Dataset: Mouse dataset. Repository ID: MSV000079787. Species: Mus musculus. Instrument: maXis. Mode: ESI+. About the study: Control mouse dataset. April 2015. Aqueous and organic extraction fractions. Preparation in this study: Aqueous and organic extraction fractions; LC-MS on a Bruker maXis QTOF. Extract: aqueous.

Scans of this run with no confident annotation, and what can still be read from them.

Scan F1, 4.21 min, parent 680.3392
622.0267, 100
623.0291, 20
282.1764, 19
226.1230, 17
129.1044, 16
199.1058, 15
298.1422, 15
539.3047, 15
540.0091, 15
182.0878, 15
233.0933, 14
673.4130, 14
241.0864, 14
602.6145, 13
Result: Best ion formula, uncertain: C31H50N7O8S+. Another ion of the same compound would help confirm this.

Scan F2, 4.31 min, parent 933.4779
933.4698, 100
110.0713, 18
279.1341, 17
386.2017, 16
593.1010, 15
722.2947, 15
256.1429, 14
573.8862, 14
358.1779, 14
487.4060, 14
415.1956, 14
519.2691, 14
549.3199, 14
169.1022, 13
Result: Best ion formula, uncertain: C46H65N10O11+. Another ion of the same compound would help confirm this.
Peaks:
  110.0713 = C5H8N3+
  256.1429 = C15H18N3O+
  593.1010 = C24H17N8O11+
  722.2947 = C36H44N5O11+
  933.4698 = C46H65N10O11+ (precursor)

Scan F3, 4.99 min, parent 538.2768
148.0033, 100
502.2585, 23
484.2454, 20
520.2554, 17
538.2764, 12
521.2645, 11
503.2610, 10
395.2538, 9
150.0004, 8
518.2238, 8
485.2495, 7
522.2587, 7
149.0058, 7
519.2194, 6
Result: Ion C26H45NNaO7S+, likely [M+Na]+ of C26H45NO7S; structure open. Likely class: Steroids and steroid derivatives. This scan alone may not settle the call.
Ranked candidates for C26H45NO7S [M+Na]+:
  taurohyocholic acid, CC(CCC(=O)NCCS(=O)(=O)O)C1CCC2C3C(O)C(O)C4CC(O)CCC4(C)C3CCC12C (30%)
  CC(CCC(=O)NCCS(=O)(=O)O)C1CCC2C3C(O)CC4CC(O)CCC4(C)C3C(O)CC12C (3%)
  CC(CCC(=O)NCCS(=O)(=O)O)C1CCC2C3CC(O)C4CC(O)CCC4(C)C3CC(O)C12C (3%)
  other (64%)
